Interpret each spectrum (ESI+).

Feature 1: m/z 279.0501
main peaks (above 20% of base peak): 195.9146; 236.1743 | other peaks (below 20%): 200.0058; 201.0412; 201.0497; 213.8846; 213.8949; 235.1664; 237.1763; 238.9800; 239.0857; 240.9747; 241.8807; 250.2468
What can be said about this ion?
Likely inorganic or metal-containing ion. This scan alone may not settle the call. (p = 0.78). Elutes at 372 s.

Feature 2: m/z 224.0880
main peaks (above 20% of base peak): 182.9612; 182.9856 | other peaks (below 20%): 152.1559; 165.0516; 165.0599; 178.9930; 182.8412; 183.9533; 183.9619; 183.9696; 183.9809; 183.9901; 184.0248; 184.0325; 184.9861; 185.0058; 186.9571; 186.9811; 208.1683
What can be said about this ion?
Likely inorganic or metal-containing ion. (p = 0.80). Elutes at 373 s.

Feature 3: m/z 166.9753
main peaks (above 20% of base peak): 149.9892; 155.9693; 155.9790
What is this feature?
Likely inorganic or metal-containing ion. (p = 0.80). Elutes at 373 s.

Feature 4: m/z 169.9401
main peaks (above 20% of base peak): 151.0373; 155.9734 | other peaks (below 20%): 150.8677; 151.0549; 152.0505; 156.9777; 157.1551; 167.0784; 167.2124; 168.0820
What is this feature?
Likely inorganic or metal-containing ion. This scan alone may not settle the call. (p = 0.77). Elutes at 374 s.

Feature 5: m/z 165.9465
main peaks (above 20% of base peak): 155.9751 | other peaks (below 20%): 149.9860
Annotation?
Likely inorganic or metal-containing ion. This scan alone may not settle the call. (p = 0.71). Elutes at 374 s.

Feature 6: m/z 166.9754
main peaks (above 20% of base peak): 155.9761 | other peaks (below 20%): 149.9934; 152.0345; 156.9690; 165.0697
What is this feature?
Likely inorganic or metal-containing ion. (p = 0.65). Elutes at 375 s.

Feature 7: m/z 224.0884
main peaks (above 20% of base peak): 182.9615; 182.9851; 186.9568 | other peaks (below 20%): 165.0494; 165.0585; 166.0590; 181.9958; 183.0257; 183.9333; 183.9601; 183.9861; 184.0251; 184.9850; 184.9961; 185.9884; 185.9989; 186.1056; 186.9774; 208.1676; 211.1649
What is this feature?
Likely inorganic or metal-containing ion. (p = 0.80). Elutes at 375 s.

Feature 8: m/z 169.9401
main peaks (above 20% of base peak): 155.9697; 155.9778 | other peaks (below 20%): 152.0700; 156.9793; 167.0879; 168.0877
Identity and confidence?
Likely inorganic or metal-containing ion. (p = 0.80). Elutes at 376 s.

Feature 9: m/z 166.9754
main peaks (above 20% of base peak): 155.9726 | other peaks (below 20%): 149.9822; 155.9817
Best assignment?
Likely inorganic or metal-containing ion. (p = 0.80). Elutes at 377 s.

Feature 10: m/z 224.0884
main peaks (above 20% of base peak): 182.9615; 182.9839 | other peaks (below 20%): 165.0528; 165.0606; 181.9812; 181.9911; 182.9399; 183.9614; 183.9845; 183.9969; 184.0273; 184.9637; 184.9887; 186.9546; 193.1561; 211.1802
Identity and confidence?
Likely inorganic or metal-containing ion. (p = 0.80). Elutes at 377 s.

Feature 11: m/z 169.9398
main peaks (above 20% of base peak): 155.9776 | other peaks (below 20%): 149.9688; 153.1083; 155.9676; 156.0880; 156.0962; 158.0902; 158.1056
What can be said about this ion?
Likely inorganic or metal-containing ion. (p = 0.80). Elutes at 378 s.

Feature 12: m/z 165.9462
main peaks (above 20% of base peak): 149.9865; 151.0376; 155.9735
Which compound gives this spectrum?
Likely inorganic or metal-containing ion. This scan alone may not settle the call. (p = 0.69). Elutes at 378 s.

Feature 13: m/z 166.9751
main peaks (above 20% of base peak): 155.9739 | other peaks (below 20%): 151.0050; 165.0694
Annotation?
Likely inorganic or metal-containing ion. This scan alone may not settle the call. (p = 0.76). Elutes at 379 s.

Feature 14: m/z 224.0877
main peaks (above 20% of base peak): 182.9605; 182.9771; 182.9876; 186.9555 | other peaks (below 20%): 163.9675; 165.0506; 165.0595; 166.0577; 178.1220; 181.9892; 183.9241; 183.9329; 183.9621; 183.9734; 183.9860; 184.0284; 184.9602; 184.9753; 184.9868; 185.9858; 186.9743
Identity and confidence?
Likely inorganic or metal-containing ion. (p = 0.80). Elutes at 379 s.

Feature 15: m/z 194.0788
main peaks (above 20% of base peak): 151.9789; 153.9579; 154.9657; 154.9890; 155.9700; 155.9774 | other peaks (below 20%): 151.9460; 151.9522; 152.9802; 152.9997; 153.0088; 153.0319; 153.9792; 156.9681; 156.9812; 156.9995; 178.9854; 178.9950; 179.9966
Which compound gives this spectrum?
Likely inorganic or metal-containing ion. This scan alone may not settle the call. (p = 0.75). Elutes at 379 s.

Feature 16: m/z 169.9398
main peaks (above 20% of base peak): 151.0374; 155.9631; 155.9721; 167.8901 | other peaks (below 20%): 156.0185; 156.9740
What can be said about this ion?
Likely inorganic or metal-containing ion. This scan alone may not settle the call. (p = 0.78). Elutes at 380 s.

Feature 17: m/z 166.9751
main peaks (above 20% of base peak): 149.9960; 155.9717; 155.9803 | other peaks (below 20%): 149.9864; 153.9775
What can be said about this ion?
Likely inorganic or metal-containing ion. (p = 0.80). Elutes at 381 s.

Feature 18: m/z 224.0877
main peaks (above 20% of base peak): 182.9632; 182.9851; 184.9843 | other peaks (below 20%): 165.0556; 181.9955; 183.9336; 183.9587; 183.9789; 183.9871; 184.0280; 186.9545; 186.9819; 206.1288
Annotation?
Likely inorganic or metal-containing ion. (p = 0.80). Elutes at 382 s.

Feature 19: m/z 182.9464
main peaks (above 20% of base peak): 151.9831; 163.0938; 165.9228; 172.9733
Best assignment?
Likely inorganic or metal-containing ion. (p = 0.65). Elutes at 383 s.

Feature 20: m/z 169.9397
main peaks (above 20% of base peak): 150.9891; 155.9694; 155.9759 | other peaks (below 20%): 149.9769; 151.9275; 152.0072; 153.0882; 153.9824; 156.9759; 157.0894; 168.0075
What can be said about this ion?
Likely inorganic or metal-containing ion. (p = 0.80). Elutes at 383 s.

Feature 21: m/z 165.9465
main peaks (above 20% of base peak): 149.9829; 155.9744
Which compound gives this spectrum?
Likely inorganic or metal-containing ion. This scan alone may not settle the call. (p = 0.71). Elutes at 383 s.

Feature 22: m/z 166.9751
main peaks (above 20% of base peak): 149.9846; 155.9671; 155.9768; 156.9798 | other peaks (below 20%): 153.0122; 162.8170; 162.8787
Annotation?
Likely inorganic or metal-containing ion. (p = 0.80). Elutes at 384 s.

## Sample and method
Sample origin: Zostera marina
Preparation in this study: Extracts dissolved in MeOH:water 1:1 at 1 mg/mL, 1 uL injected on Acquity UPLC HSS T3 C18 column, water/acetonitrile formic acid gradient, Xevo G2-XS QTOF, DDA MS/MS.
Method: UPLC-QTOF DDA MS/MS, 1 uL injection
Material: leaf
Extract: whole leaf, methanol ASE
Data set: Zostera 171106 CDWpeak 150-1200mz
Tags: seagrass
MassIVE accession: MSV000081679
